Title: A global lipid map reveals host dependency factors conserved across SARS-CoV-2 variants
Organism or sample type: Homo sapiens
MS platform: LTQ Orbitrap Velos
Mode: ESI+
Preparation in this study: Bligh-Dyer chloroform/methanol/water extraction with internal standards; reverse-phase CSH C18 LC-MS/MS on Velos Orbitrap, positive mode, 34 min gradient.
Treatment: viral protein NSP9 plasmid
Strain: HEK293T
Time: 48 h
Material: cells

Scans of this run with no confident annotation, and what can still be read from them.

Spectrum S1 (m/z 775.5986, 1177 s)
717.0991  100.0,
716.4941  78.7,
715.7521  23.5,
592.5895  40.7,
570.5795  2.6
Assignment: Best ion formula, uncertain: C42H84N2O8P+. This scan alone may not settle the call. Much of the strong signal is not assigned to this ion.

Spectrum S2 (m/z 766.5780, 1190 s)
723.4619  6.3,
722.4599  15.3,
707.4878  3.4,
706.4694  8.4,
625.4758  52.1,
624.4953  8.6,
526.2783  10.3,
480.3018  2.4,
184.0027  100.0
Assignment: Best ion formula, uncertain: C44H81NO7P+. This scan alone may not settle the call.

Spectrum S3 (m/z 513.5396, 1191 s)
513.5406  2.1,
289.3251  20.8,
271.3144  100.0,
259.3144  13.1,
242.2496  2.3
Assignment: Reads as inorganic or metal-containing ion. This scan alone may not settle the call.

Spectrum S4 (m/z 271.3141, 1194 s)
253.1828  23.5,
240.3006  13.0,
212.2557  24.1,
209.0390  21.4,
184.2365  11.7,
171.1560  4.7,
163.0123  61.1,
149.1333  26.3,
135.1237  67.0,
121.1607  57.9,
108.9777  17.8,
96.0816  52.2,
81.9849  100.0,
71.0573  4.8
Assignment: Formula: undetermined. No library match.

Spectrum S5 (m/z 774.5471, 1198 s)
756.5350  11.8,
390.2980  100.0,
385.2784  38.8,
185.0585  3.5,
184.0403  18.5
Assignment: Best ion formula, uncertain: C45H77NO7P+.

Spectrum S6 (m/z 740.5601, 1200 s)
740.5617  13.5 (precursor),
681.4881  100.0 (C37H71NaO7P+),
557.4945  23.0,
535.5125  53.3 (C35H67O3+),
146.9829  55.9 (C2H5NaO4P+)
Assignment: A weak lead: PC O-32:1, C40H80NO7P, [M+Na]+.

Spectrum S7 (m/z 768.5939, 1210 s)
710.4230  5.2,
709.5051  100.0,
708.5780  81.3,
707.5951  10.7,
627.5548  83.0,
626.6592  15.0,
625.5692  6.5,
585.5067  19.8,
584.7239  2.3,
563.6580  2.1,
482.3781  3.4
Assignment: Best ion formula, uncertain: C44H83NO7P+.

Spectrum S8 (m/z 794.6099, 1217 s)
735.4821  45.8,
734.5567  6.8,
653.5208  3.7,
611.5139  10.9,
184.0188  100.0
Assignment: Best ion formula, uncertain: C46H85NO7P+. Much of the strong signal is not assigned to this ion.

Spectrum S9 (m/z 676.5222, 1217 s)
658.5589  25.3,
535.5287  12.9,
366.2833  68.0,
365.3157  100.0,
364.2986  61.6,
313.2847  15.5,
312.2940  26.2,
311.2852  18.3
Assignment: Best ion formula, uncertain: C37H73NO7P+. The selected precursor is its M+2 isotope peak.

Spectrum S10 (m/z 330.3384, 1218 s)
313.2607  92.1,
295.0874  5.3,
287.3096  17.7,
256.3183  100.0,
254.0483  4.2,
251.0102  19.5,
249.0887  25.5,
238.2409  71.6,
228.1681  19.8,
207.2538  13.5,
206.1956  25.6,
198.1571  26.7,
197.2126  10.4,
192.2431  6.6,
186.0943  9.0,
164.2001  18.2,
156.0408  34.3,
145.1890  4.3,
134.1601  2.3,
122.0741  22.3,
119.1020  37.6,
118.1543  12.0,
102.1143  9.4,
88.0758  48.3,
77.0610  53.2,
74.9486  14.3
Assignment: Best ion formula, uncertain: C20H44NO2+. Much of the strong signal is not assigned to this ion.

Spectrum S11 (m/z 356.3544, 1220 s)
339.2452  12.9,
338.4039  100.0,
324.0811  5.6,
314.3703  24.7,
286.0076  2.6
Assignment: Best ion formula, uncertain: C22H46NO2+. Much of the strong signal is not assigned to this ion.

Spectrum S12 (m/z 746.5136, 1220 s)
746.5129  11.1 (precursor),
703.4713  100.0 (C39H69NaO7P+),
623.5042  9.0,
605.4939  72.5 (C39H66NaO3+),
583.5117  15.4 (C39H67O3+),
463.2245  37.8 (C23H37NaO6P+),
417.2398  9.0 (C19H39NaO6P+),
399.2290  4.7 (C19H37NaO5P+),
386.2448  6.4 (C18H38NNaO4P+),
279.2698  26.0 (C19H35O+),
203.1804  5.3 (C15H23+),
186.0786  3.2,
185.0779  9.0,
184.0744  95.2,
176.9935  5.5 (C3H7NaO5P+),
164.0093  81.9 (C2H8NNaO4P+),
145.9986  14.3 (C2H6NNaO3P+),
135.1177  4.9 (C10H15+),
121.1018  5.8 (C9H13+),
120.9668  50.0,
119.0863  3.4,
109.1017  4.8 (C8H13+),
107.0861  3.8,
97.1017  4.2 (C7H13+),
97.0654  5.6 (C6H9O+),
95.0860  8.1 (C7H11+),
93.0704  3.9,
91.0547  2.7
Assignment: Best ion formula, uncertain: C41H74NNaO7P+. Class: Glycerophospholipids. This scan alone may not settle the call.

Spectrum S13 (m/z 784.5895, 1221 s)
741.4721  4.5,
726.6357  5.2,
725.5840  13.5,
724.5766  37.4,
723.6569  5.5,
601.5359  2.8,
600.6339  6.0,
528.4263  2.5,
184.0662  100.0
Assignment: Best ion formula, uncertain: C44H83NO8P+. Class: Glycerophospholipids.

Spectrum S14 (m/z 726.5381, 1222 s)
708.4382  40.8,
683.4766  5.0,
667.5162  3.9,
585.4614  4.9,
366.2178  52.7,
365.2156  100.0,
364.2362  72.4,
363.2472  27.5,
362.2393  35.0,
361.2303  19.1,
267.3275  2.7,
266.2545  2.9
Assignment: Best ion formula, uncertain: C41H75NO7P+. The selected precursor is its M+2 isotope peak.

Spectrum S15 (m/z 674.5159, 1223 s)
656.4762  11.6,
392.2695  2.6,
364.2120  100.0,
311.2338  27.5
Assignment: Best ion formula, uncertain: C37H73NO7P+. This scan alone may not settle the call.

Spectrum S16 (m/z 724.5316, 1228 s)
706.4838  15.5,
364.2496  100.0 (C21H34NO4+),
361.2787  34.0 (C26H35N+•),
266.2484  2.8
Assignment: Best ion formula, uncertain: C41H75NO7P+. Class: Glycerophospholipids. This scan alone may not settle the call.

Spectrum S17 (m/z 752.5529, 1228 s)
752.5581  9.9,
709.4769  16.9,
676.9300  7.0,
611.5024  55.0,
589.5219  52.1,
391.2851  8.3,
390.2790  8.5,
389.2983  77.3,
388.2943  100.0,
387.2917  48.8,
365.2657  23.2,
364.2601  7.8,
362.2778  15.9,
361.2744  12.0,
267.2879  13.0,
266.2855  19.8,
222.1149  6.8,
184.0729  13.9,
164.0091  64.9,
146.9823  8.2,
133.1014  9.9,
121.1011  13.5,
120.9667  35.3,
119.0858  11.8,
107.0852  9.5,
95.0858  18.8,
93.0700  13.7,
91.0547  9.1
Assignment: By mass alone: 133.1014 C10H13+, 119.0858 C9H11+, 95.0858 C7H11+, 93.0700 C7H9+, 91.0547 C7H7+. Formula: undetermined. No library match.

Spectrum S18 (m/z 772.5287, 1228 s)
772.5262  4.8 (precursor),
729.4880  37.5 (C41H71NaO7P+),
649.5197  3.4,
631.5105  29.0,
609.5287  8.0 (C41H69O3+),
489.2409  12.7 (C25H39NaO6P+),
463.2256  4.2,
417.2405  3.2,
386.2455  2.4,
279.2702  11.2 (C19H35O+),
184.0746  100.0,
176.9937  2.7,
164.0095  40.6 (C2H8NNaO4P+),
145.9989  6.6 (C2H6NNaO3P+),
135.1178  2.9,
121.1020  3.4,
120.9669  27.2,
109.1018  2.5,
107.0863  2.0,
97.0654  2.7,
95.0862  3.5,
93.0705  2.2
Assignment: Best ion formula, uncertain: C43H76NNaO7P+.

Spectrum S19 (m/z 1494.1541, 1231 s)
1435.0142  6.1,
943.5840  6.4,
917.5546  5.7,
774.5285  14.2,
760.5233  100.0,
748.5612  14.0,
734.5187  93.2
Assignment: Best ion formula, uncertain: C80H164N2NaO16P2+. Another ion of the same compound would help confirm this. Much of the strong signal is not assigned to this ion.
